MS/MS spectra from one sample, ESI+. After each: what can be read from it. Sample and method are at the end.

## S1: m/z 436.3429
57.0708, 8 "C4H9+"
71.0864, 16 "C5H11+"
88.1126, 6
149.0236, 100 "C8H5O3+"
167.0340, 15 "C8H7O4+"
279.1595, 6 "C16H23O4+ loss of C10H23N"
Call: C26H46NO4+; most likely C26H42O4 as [M+NH4]+. No structure assigned. Likely class: Benzene and substituted derivatives. It comes off at 4.3 min.
Chance of each structure for C26H42O4 [M+NH4]+: Dinonyl phthalate, CCCCCCCCCOC(=O)c1ccccc1C(=O)OCCCCCCCCC: 0.11; Octyl decyl phthalate, CCCCCCCCCCOC(=O)c1ccccc1C(=O)OCCCCCCCC: 0.05; 1-O-heptyl 2-O-undecyl benzene-1,2-dicarboxylate, CCCCCCCCCCCOC(=O)c1ccccc1C(=O)OCCCCCCC: 0.04; bis(2-ethylheptyl) benzene-1,2-dicarboxylate, CCCCCC(CC)COC(=O)c1ccccc1C(=O)OCC(CC)CCCCC: 0.03; none of these: 0.77

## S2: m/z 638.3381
57.0708, 16 "C4H9+"
75.0002, 4
83.0499, 9 "C5H7O+"
117.0105, 72
147.0206, 4 "C5H8O3P+"
147.1169, 11 "C11H15+"
223.0527, 19 "C11H12O3P+"
279.1148, 11 "C15H20O3P+"
321.0291, 10 "C11H15O7P2+"
453.1255, 4 "C21H27O7P2+ loss of C12H27N"
509.1875, 20 "C25H35O7P2+ loss of C8H19N"
565.2474, 31 "C29H43O7P2+ loss of C4H11N"
621.3121, 100 "C33H51O7P2+ loss of NH3"
622.3124, 21
Call: [M+NH4]+ of C33H50O7P2; best candidate, uncertain: CC(C)(C)c1ccc(OP2OCC3(CO2)COP(=O)(Oc2ccc(C(C)(C)C)cc2C(C)(C)C)OC3)c(C(C)(C)C)c1. It comes off at 4.3 min.
Chance of each structure for C33H50O7P2 [M+NH4]+: CC(C)(C)c1ccc(OP2OCC3(CO2)COP(=O)(Oc2ccc(C(C)(C)C)cc2C(C)(C)C)OC3)c(C(C)(C)C)c1: 0.58; none of these: 0.42

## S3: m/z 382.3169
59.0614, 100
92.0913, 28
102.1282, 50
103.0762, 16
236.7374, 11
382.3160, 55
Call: Small ions: 103.0762 C5H11O2+, 102.1282 C6H16N+, 59.0614 C2H7N2+. It comes off at 4.4 min.

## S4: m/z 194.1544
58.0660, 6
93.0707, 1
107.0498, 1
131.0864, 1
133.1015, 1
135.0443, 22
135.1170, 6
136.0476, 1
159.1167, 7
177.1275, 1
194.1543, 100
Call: C12H20NO+; most likely C12H19NO as [M+H]+. No structure assigned. It comes off at 4.4 min.

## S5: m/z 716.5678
57.0706, 15 "C4H9+"
59.0614, 5
71.0863, 44 "C5H11+"
85.1018, 34 "C6H13+"
87.0447, 7 "C4H7O2+"
89.0603, 100
92.0846, 5
93.0704, 4 "C7H9+"
121.0648, 23 "C8H9O+"
133.0863, 53
135.0806, 8 "C9H11O+"
147.0802, 13 "C10H11O+"
149.0962, 13 "C10H13O+"
165.0908, 5 "C10H13O2+"
177.1122, 14
291.2317, 14 "C19H31O2+"
417.3727, 12
573.3992, 50 "C31H57O9+ loss of C9H21N"
574.4061, 4
699.5398, 16
716.5667, 30 "precursor"
Call: [M+NH4]+ of C40H74O9; a weak lead is CCCCCCCCCCCCCCCCCCc1ccc(OCCOCCOCCOCCOCCOCCOCCOCCO)cc1 or something close to it. Likely class: Phenol ethers. It comes off at 4.4 min.
Chance of each structure for C40H74O9 [M+NH4]+: CCCCCCCCCCCCCCCCCCc1ccc(OCCOCCOCCOCCOCCOCCOCCOCCO)cc1: 0.12; none of these: 0.88

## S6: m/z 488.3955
57.0708, 45 "C4H9+"
67.0550, 7 "C5H7+"
109.1016, 7 "C8H13+"
127.1121, 34 "C8H15O+"
327.2533, 100 "C19H35O4+ loss of C8H19NO2"
328.2559, 5
Call: Tentative composition C27H54NO6+. It comes off at 4.4 min.

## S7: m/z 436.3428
57.0708, 9 "C4H9+"
71.0863, 15 "C5H11+"
88.1128, 8
149.0237, 100 "C8H5O3+"
167.0339, 13 "C8H7O4+"
Call: C26H46NO4+; most likely C26H42O4 as [M+NH4]+. No structure assigned. Likely class: Benzene and substituted derivatives. It comes off at 4.5 min.
Chance of each structure for C26H42O4 [M+NH4]+: Dinonyl phthalate, CCCCCCCCCOC(=O)c1ccccc1C(=O)OCCCCCCCCC: 0.11; Octyl decyl phthalate, CCCCCCCCCCOC(=O)c1ccccc1C(=O)OCCCCCCCC: 0.05; 1-O-heptyl 2-O-undecyl benzene-1,2-dicarboxylate, CCCCCCCCCCCOC(=O)c1ccccc1C(=O)OCCCCCCC: 0.04; bis(2-ethylheptyl) benzene-1,2-dicarboxylate, CCCCCC(CC)COC(=O)c1ccccc1C(=O)OCC(CC)CCCCC: 0.03; none of these: 0.77

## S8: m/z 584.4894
57.0708, 19 "C4H9+"
59.0614, 9
71.0865, 55 "C5H11+"
85.1019, 26 "C6H13+"
88.1127, 8
89.0603, 73
92.0895, 5
93.0707, 6 "C7H9+"
121.0653, 59 "C8H9O+"
133.0863, 47
135.0807, 5 "C9H11O+"
147.0808, 8 "C10H11O+"
149.0966, 16 "C10H13O+"
165.0913, 22 "C10H13O2+"
209.1178, 9 "C12H17O3+"
268.8276, 4
291.2312, 9
315.1800, 36 "C16H27O6+"
421.1969, 4
433.1634, 4
441.3217, 100 "C25H45O6+ loss of C9H21N"
442.3266, 17
521.4203, 5 "C32H57O5+ loss of C2H9NO"
567.4626, 16 "C34H63O6+ loss of NH3"
584.4944, 5 "precursor"
Call: [M+NH4]+ of C34H62O6; a weak lead is CCCCCCCCCCOCCOCCOCCOCCOCCOc1ccc(CCCCCCCC)cc1 or something close to it. It comes off at 4.5 min.

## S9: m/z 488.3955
57.0708, 54 "C4H9+"
59.0613, 25
127.1119, 33 "C8H15O+"
327.2530, 100 "C19H35O4+ loss of C8H19NO2"
Call: Tentative composition C27H54NO6+. It comes off at 4.6 min.

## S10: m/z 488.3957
57.0708, 55 "C4H9+"
59.0613, 11
67.0551, 5 "C5H7+"
109.1017, 12 "C8H13+"
127.1120, 40 "C8H15O+"
327.2536, 100 "C19H35O4+ loss of C8H19NO2"
328.2574, 5
Call: Tentative composition C27H54NO6+. It comes off at 4.8 min.

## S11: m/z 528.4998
57.0708, 35 "C4H9+"
59.0613, 100
71.0863, 51 "C5H11+"
85.1019, 29 "C6H13+"
88.1128, 6
101.0601, 12 "C5H9O2+"
111.0445, 20 "C6H7O2+"
129.0549, 16 "C6H9O3+"
147.0656, 14 "C6H11O4+"
311.2587, 18
329.2690, 5 "C19H37O4+ loss of C13H29N"
511.4727, 5 "C32H63O4+ loss of NH3"
Call: C32H66NO4+; most likely C32H62O4 as [M+NH4]+. No structure assigned. Likely class: Fatty Acyls. It comes off at 4.8 min.
Chance of each structure for C32H62O4 [M+NH4]+: bis(11-methyldodecyl) hexanedioate, CC(C)CCCCCCCCCCOC(=O)CCCCC(=O)OCCCCCCCCCCC(C)C: 0.16; ditridecyl hexanedioate, CCCCCCCCCCCCCOC(=O)CCCCC(=O)OCCCCCCCCCCCCC: 0.12; none of these: 0.72

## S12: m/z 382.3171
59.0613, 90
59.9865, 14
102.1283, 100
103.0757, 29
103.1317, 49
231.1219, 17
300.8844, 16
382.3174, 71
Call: Small ions: 103.0757 C5H11O2+, 102.1283 C6H16N+, 59.0613 C2H7N2+. It comes off at 4.8 min.

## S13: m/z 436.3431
57.0707, 7 "C4H9+"
71.0863, 17 "C5H11+"
88.1126, 5
149.0236, 100 "C8H5O3+"
150.0269, 5
167.0341, 13 "C8H7O4+"
279.1599, 5 "C16H23O4+ loss of C10H23N"
Call: C26H46NO4+; most likely C26H42O4 as [M+NH4]+. No structure assigned. Likely class: Benzene and substituted derivatives. It comes off at 4.8 min.
Chance of each structure for C26H42O4 [M+NH4]+: Dinonyl phthalate, CCCCCCCCCOC(=O)c1ccccc1C(=O)OCCCCCCCCC: 0.11; Octyl decyl phthalate, CCCCCCCCCCOC(=O)c1ccccc1C(=O)OCCCCCCCC: 0.05; 1-O-heptyl 2-O-undecyl benzene-1,2-dicarboxylate, CCCCCCCCCCCOC(=O)c1ccccc1C(=O)OCCCCCCC: 0.04; bis(2-ethylheptyl) benzene-1,2-dicarboxylate, CCCCCC(CC)COC(=O)c1ccccc1C(=O)OCC(CC)CCCCC: 0.03; none of these: 0.77

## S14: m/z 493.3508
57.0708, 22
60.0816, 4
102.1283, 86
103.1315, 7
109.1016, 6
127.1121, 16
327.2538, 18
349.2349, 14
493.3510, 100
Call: The ion is C27H50NaO6+. It comes off at 4.8 min.

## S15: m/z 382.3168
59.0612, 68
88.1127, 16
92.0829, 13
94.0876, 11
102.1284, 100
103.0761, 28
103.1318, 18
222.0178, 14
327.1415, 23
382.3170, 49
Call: Small ions: 103.0761 C5H11O2+, 102.1284 C6H16N+, 88.1127 C5H14N+, 59.0612 C2H7N2+. It comes off at 5.0 min.

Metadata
Organism or sample type: Homo sapiens
Run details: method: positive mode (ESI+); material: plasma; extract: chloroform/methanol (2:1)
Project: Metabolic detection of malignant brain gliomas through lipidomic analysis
